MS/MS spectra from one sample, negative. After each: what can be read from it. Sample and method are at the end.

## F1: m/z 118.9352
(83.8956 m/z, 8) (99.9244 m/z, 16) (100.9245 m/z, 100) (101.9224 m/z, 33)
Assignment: Likely inorganic or metal-containing ion. A better scan would help confirm this. Confidence 0.78. The spectrum may be mixed. RT 9.3 min. Energy setting: 21.5.

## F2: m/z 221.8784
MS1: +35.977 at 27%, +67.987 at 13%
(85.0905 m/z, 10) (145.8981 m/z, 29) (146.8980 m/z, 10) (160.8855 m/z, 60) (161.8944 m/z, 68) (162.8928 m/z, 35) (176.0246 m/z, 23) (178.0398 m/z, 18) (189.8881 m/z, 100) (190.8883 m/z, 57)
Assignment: Likely inorganic or metal-containing ion. Confidence 0.80. RT 9.3 min. Energy setting: 21.5.

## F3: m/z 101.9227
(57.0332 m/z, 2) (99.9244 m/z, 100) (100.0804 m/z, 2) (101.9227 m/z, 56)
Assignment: Likely inorganic or metal-containing ion. A better scan would help confirm this. Confidence 0.78. The spectrum may be mixed. RT 9.3 min. Energy setting: 21.5.

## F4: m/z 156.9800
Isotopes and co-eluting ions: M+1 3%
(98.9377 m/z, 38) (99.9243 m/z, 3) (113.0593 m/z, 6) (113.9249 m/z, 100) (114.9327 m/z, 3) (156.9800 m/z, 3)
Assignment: Likely inorganic or metal-containing ion. Confidence 0.80. RT 9.3 min. Energy setting: 21.5.

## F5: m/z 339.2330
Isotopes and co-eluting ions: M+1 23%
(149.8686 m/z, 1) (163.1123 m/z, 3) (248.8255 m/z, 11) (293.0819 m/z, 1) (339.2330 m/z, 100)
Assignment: Best ion formula, uncertain: C23H31O2-. RT 9.3 min. Energy setting: 21.5.

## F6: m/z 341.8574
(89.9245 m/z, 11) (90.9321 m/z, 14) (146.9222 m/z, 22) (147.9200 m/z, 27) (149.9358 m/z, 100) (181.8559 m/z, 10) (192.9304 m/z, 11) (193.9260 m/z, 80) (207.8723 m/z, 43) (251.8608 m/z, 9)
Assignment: Likely inorganic or metal-containing ion. Confidence 0.80. RT 9.3 min. Energy setting: 21.5.

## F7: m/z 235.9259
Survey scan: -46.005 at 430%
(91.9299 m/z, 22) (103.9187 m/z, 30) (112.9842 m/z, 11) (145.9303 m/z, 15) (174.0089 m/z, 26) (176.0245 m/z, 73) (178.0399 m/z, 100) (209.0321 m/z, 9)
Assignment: Likely inorganic or metal-containing ion. A better scan would help confirm this. Confidence 0.78. RT 9.3 min. Energy setting: 21.5.

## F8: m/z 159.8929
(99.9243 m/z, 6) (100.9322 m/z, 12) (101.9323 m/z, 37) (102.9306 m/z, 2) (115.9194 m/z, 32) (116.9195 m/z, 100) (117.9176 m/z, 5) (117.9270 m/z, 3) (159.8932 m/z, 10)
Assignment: Likely inorganic or metal-containing ion. Confidence 0.80. The spectrum may be mixed. RT 9.4 min. Energy setting: 21.5.

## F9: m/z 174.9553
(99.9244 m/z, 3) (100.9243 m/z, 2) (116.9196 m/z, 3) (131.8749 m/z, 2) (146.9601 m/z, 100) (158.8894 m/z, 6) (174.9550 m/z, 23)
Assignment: Likely inorganic or metal-containing ion. Confidence 0.80. RT 9.4 min. Energy setting: 21.5.

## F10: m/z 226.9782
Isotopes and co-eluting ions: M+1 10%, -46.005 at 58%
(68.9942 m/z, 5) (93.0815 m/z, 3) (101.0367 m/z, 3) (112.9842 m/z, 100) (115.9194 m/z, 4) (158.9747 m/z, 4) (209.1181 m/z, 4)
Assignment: Likely inorganic or metal-containing ion. A better scan would help confirm this. Confidence 0.78. RT 9.4 min. Energy setting: 21.5.

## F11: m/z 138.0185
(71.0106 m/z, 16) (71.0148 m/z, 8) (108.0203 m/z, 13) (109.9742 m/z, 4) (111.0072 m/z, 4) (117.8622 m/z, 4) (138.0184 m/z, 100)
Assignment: Likely inorganic or metal-containing ion. A better scan would help confirm this. Confidence 0.78. RT 9.4 min. Energy setting: 21.5.

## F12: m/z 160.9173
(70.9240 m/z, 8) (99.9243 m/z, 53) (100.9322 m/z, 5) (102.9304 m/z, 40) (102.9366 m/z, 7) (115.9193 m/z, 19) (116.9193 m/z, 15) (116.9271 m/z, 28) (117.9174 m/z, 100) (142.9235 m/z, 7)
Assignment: Likely inorganic or metal-containing ion. Confidence 0.80. The spectrum may be mixed. RT 9.4 min. Energy setting: 21.5.

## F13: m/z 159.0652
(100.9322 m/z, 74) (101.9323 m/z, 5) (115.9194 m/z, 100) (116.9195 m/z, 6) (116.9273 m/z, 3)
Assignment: Likely inorganic or metal-containing ion. Confidence 0.80. The spectrum may be mixed. RT 9.4 min. Energy setting: 21.5.

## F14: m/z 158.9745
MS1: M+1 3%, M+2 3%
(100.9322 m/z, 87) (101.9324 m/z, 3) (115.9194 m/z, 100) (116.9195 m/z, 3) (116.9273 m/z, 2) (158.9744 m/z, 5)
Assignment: Likely inorganic or metal-containing ion. Confidence 0.80. RT 9.4 min. Energy setting: 21.5.

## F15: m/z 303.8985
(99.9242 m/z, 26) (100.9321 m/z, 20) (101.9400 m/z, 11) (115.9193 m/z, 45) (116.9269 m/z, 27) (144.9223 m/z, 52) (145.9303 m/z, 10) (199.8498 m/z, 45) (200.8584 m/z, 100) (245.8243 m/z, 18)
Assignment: Likely inorganic or metal-containing ion. Confidence 0.80. RT 9.4 min. Energy setting: 21.5.

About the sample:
Organism or sample type: Solanum lycopersicum
Acquired on: Thermo Q Exactive Plus Orbitrap
Sample: strain: Moneymaker; method: C30 reversed phase, negative mode; treatment: control (no waterlogging); material: roots; extract: isopropanol/chloroform/methanol lipid extraction
Data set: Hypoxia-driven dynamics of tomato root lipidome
